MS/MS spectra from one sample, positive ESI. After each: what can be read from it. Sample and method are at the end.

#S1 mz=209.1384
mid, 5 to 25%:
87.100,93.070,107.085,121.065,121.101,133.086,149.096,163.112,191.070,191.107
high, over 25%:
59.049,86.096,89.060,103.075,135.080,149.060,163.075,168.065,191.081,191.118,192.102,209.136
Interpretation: By mass alone: 133.086 C6H13O3+, 103.075 C5H11O2+, 89.060 C4H9O2+, 86.096 C5H12N+, 59.049 C3H7O+. Commonly read as 133.086 (polyethylene glycol unit), 89.060 (polyethylene glycol unit), 86.096 (leucine or isoleucine immonium), though other structures fit. No confident formula. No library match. RT 159 s.

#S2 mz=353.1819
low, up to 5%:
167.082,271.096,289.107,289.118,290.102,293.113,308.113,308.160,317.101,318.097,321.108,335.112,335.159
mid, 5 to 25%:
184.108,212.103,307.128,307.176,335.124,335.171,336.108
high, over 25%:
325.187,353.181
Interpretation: Ion formula probably C16H25N4O5+. Confidence 0.80. RT 160 s.
Peak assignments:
  167.082 C8H11N2O2+
  184.108 C8H14N3O2+
  212.103 C9H14N3O3+
  289.107 C14H15N3O4+•
  289.118 C15H17N2O4+
  293.113 C14H17N2O5+
  307.128 C15H19N2O5+
  307.176 C15H23N4O3+
  308.160 C15H22N3O4+
  325.187 C15H25N4O4+
  335.171 C16H23N4O4+
  353.181 C16H25N4O5+ (precursor)

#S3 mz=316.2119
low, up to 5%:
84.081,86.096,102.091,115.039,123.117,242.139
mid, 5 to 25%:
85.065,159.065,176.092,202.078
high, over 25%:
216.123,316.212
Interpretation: Tentatively COC(=O)CCC(=O)OCCN1C(C)(C)CC(O)CC1(C)C (C16H29NO5, [M+H]+). Confidence 0.63. RT 161 s.
Ranked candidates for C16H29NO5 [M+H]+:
  COC(=O)CCC(=O)OCCN1C(C)(C)CC(O)CC1(C)C 63%
  C=C(CC(=O)OC)OOCCN1C(C)(C)CC(O)CC1(C)C 6%
  COC(=O)CCC(=O)OCCN1C(C)(C)CCC(O)C1(C)C 3%
  something else 28%
Peak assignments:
  84.081 C5H10N+
  85.065 C5H9O+
  86.096 C5H12N+
  102.091 C5H12NO+
  115.039 C5H7O3+
  123.117 C9H15+
  159.065 C7H11O4+
  176.092 C7H14NO4+
  216.123 C10H18NO4+
  242.139 C12H20NO4+
  316.212 C16H30NO5+ (precursor)

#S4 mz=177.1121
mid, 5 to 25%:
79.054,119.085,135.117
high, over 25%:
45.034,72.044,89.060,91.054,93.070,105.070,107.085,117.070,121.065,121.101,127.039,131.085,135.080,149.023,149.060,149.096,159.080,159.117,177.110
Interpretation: By mass alone: 89.060 C4H9O2+, 45.034 C2H5O+. Commonly read as 89.060 (polyethylene glycol unit), though other structures fit. No confident formula. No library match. RT 161 s.

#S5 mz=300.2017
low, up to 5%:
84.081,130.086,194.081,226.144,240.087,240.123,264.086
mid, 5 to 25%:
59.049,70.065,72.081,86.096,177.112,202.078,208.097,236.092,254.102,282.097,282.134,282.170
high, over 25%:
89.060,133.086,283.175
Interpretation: Likely Hexaethylene glycol, OCCOCCOCCOCCOCCOCCO (C12H26O7, [M+NH4]+). Class: Organooxygen compounds. Confidence 0.90. RT 161 s.
Ranked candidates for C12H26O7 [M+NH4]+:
  Hexaethylene glycol, OCCOCCOCCOCCOCCOCCO 90%
  something else 10%
Peak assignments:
  59.049 C3H7O+
  89.060 C4H9O2+ from *CCOCCO
  133.086 C6H13O3+ from *CCOCCOCCO
  283.175 C12H27O7+

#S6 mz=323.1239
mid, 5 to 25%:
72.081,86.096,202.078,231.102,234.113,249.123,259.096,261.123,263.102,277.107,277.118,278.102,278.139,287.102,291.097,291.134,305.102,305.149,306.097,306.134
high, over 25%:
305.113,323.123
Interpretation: Ion formula probably C15H19N2O6+. Confidence 0.88. RT 162 s.
Peak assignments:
  72.081 C4H10N+
  86.096 C5H12N+
  231.102 C14H15O3+
  234.113 C13H16NO3+
  249.123 C13H17N2O3+
  261.123 C14H17N2O3+
  263.102 C13H15N2O4+
  277.118 C14H17N2O4+
  278.102 C14H16NO5+
  287.102 C15H15N2O4+
  291.097 C14H15N2O5+
  305.113 C15H17N2O5+
  306.097 C15H16NO6+
  323.123 C15H19N2O6+ (precursor)

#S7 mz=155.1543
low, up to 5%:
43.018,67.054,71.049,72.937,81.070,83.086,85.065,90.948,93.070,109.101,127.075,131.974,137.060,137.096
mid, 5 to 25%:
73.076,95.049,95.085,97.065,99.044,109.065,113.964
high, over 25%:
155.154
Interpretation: C9H19N2+; most likely C9H18N2 as [M+H]+. No structure assigned. RT 162 s.

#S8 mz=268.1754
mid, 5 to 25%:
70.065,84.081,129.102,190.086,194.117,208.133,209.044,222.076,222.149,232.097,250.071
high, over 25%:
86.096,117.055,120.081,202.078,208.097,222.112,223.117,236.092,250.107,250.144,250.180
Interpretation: Ion formula probably C11H26NO6+. This spectrum alone may not be enough to confirm it. RT 163 s.

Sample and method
MS platform: Orbitrap Exploris 120
Preparation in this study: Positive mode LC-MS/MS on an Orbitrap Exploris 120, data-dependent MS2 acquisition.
Run details: method: positive mode, MS2, Orbitrap Exploris 120; material: marine dissolved organic matter
Project: DOM Interlab LCMS Study - Lab 19
Keywords: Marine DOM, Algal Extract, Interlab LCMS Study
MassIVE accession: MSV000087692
